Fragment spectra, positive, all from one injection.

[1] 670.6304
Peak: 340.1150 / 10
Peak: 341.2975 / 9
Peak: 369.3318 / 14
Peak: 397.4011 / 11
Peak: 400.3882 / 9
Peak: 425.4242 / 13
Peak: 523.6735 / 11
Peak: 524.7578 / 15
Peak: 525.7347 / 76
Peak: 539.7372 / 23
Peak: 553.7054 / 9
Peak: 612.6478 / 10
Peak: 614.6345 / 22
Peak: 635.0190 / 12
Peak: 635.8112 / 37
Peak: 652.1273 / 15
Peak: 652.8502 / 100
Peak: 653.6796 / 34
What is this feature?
Best ion formula, uncertain: C41H84NO5+. Elutes at 67.8 min.

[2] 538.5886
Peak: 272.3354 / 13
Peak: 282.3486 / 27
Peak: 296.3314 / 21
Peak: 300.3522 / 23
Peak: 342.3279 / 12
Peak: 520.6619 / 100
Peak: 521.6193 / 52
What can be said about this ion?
Best ion formula, uncertain: C36H76NO+. Elutes at 67.8 min.

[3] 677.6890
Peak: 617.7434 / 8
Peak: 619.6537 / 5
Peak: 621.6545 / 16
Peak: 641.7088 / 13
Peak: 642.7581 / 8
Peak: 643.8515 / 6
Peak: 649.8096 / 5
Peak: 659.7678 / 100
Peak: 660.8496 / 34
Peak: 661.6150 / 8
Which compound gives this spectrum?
Reads as inorganic or metal-containing ion. Estimated probability 0.65. Elutes at 67.9 min.

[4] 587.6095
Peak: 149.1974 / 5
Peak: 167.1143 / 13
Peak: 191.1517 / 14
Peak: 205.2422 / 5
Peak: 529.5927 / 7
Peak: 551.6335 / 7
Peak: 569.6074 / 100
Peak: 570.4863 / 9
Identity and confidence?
Best ion formula, uncertain: C41H79O+. Another ion of the same compound would help confirm this. Elutes at 67.9 min.

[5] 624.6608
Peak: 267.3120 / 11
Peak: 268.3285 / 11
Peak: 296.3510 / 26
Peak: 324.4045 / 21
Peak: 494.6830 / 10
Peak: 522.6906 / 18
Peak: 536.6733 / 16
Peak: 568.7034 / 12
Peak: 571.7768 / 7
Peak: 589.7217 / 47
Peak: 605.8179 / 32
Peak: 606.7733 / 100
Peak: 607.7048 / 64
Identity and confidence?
Reads as inorganic or metal-containing ion. Estimated probability 0.65. Elutes at 68.1 min.

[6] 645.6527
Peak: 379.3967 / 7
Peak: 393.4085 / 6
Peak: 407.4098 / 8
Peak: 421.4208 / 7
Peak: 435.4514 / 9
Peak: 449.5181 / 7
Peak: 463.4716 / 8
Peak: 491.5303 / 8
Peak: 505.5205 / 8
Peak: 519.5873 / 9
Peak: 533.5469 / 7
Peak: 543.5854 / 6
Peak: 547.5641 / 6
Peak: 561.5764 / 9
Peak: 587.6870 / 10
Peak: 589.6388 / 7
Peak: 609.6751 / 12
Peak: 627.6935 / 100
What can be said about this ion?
Best ion formula, uncertain: C44H85O2+. This scan alone may not settle the call. Much of the strong signal is not assigned to this ion. Elutes at 68.1 min.

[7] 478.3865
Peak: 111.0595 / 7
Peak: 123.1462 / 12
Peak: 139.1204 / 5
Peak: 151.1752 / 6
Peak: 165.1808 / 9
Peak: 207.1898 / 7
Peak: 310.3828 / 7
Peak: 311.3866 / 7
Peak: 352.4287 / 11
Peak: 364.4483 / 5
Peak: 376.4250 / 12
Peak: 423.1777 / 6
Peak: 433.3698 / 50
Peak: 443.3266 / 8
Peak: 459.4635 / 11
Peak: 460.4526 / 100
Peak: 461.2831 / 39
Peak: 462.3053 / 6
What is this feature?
Best ion formula, uncertain: C29H52NO4+. Elutes at 68.1 min.

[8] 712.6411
Peak: 439.4132 / 48 (C28H55O3+)
Peak: 467.4483 / 100
Peak: 495.4742 / 100 (C32H63O3+)
Peak: 523.5204 / 5
Best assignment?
Best ion formula, uncertain: C43H86NO6+. Estimated probability 0.57. Elutes at 68.3 min.

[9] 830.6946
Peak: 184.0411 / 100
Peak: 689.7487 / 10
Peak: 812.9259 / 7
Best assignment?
Best ion formula, uncertain: C48H97NO7P+. This scan alone may not settle the call. Elutes at 68.3 min.

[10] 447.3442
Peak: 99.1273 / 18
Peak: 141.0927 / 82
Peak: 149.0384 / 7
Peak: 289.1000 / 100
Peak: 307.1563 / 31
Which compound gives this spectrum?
Ion C28H47O4+, likely [M+H]+ of C28H46O4; structure open. Much of the strong signal is not assigned to this ion. Elutes at 68.3 min.

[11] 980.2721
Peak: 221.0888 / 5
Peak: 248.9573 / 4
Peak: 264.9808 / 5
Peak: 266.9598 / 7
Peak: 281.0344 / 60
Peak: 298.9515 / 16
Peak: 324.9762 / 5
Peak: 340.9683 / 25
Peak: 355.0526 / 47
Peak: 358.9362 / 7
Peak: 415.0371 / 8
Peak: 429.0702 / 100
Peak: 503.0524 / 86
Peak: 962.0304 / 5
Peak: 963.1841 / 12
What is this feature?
Reads as siloxane background ion. This scan alone may not settle the call. Estimated probability 0.93. Elutes at 68.4 min.

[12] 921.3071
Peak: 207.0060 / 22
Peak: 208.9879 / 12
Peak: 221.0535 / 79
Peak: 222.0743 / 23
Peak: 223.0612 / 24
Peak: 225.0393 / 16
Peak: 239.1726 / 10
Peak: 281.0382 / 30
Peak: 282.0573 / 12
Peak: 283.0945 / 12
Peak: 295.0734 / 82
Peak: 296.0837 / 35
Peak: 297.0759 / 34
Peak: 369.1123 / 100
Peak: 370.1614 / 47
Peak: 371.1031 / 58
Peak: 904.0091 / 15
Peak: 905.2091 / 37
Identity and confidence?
Reads as siloxane background ion. This scan alone may not settle the call. Estimated probability 0.93. Elutes at 68.4 min.

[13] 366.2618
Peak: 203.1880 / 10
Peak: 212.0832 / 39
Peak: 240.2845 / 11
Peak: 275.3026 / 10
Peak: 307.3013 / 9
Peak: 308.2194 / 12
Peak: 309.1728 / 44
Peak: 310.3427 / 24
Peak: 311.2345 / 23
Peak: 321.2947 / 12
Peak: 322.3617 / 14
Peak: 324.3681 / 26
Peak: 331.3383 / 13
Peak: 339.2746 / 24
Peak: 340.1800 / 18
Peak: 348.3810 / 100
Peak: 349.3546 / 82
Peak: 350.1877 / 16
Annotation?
Best ion formula, uncertain: C21H36NO4+. Elutes at 68.5 min.

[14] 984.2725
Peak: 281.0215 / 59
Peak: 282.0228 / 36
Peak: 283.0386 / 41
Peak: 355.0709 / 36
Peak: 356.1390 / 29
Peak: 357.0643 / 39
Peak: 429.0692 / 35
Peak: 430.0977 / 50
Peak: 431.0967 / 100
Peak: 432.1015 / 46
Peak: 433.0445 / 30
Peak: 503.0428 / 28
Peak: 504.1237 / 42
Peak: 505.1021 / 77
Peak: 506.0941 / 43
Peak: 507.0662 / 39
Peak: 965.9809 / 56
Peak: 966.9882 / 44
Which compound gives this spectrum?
Reads as siloxane background ion. This scan alone may not settle the call. Estimated probability 0.93. Elutes at 68.5 min.

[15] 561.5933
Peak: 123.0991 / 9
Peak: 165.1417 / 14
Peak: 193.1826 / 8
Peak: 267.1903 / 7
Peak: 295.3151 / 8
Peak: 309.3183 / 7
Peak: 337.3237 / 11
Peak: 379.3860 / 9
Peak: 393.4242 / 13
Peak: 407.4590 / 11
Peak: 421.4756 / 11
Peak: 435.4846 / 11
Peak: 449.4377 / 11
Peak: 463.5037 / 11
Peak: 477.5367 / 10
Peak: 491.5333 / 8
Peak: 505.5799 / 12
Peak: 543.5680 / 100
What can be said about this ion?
Best ion formula, uncertain: C39H77O+. Another ion of the same compound would help confirm this. Elutes at 68.5 min.

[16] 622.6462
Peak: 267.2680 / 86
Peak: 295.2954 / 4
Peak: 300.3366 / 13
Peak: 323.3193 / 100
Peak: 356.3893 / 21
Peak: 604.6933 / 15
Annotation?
Best ion formula, uncertain: C41H84NO2+. This scan alone may not settle the call. Elutes at 68.6 min.

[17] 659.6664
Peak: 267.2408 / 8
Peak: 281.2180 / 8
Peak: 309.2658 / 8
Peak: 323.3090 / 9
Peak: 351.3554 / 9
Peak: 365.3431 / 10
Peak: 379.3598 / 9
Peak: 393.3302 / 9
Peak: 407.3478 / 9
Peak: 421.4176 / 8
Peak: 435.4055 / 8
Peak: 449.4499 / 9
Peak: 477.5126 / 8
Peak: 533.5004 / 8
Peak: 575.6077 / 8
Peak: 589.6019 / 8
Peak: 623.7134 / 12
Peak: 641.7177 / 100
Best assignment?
Best ion formula, uncertain: C45H87O2+. Another ion of the same compound would help confirm this. Much of the strong signal is not assigned to this ion. Elutes at 68.6 min.

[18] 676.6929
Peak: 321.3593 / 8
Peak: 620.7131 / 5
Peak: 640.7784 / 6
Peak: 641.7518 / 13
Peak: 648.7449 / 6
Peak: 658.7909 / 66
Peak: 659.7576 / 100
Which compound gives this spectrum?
Best ion formula, uncertain: C45H90NO2+. This scan alone may not settle the call. Much of the strong signal is not assigned to this ion. Elutes at 68.6 min.

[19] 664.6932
Peak: 95.0848 / 48 (C7H11+)
Peak: 97.1004 / 22 (C7H13+)
Peak: 109.1006 / 47 (C8H13+)
Peak: 111.1164 / 26 (C8H15+)
Peak: 121.1008 / 16 (C9H13+)
Peak: 123.1162 / 46 (C9H15+)
Peak: 137.1317 / 20 (C10H17+)
Peak: 324.3247 / 16 (C21H42NO+)
Peak: 340.3573 / 16 (C22H46NO+)
Peak: 352.3923 / 50 (C24H50N+)
Peak: 440.2031 / 17
Peak: 495.2635 / 38
Peak: 496.2670 / 100
Peak: 551.3226 / 18
Peak: 552.3298 / 69
Peak: 590.6581 / 44 (C41H84N+ (loss of C3H6O2))
Peak: 608.3914 / 28
Peak: 646.7360 / 14
Which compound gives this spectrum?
The ion is C44H90NO2+. This scan alone may not settle the call. Estimated probability 0.90. Elutes at 68.9 min.

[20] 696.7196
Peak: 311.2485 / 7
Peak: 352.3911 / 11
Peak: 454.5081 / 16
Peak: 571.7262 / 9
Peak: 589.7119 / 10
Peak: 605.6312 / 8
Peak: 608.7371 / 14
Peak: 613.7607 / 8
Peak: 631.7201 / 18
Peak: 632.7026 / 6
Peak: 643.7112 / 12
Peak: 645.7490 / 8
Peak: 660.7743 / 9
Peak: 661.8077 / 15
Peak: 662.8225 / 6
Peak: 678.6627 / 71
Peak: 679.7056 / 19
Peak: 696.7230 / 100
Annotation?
Reads as inorganic or metal-containing ion. Estimated probability 0.65. Elutes at 68.9 min.

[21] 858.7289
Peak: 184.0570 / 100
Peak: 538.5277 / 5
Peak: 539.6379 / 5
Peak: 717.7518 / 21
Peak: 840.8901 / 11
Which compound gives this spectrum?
Best ion formula, uncertain: C50H101NO7P+. This scan alone may not settle the call. Elutes at 69.0 min.

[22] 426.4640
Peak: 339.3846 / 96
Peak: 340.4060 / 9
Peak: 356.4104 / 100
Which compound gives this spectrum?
The ion is C28H60NO+. This scan alone may not settle the call. Elutes at 69.1 min.

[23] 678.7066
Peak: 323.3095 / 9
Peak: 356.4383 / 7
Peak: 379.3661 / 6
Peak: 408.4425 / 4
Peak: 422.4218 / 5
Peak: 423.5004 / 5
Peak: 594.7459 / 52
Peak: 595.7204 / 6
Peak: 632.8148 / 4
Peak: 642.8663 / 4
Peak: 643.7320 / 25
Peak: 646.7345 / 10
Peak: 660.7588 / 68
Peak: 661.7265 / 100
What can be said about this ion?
Reads as inorganic or metal-containing ion. Estimated probability 0.80. Elutes at 69.1 min.

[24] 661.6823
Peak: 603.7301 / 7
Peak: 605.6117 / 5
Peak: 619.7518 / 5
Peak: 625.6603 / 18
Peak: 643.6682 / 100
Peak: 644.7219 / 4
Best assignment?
Best ion formula, uncertain: C45H89O2+. Another ion of the same compound would help confirm this. Elutes at 69.2 min.

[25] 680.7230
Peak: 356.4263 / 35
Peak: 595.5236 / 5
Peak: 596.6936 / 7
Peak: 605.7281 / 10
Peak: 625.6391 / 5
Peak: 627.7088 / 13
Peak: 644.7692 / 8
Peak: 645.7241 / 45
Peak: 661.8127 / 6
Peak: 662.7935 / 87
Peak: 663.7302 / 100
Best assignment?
Reads as inorganic or metal-containing ion. Estimated probability 0.65. Elutes at 69.2 min.

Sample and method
Sample origin: Homo sapiens
MS platform: LTQ Orbitrap Velos
Preparation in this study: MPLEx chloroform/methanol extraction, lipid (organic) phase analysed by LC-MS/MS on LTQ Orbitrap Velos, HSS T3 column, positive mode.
Sample: material: primary human microvascular endothelial cells; method: lipidomics, positive mode, HSS T3 column, LTQ Orbitrap Velos; time: 12 h; extract: MPLEx chloroform phase (lipids); treatment: mock infection
Data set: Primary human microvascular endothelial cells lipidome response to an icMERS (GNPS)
Keywords: omics, lipidomics, MERS-CoV
Repository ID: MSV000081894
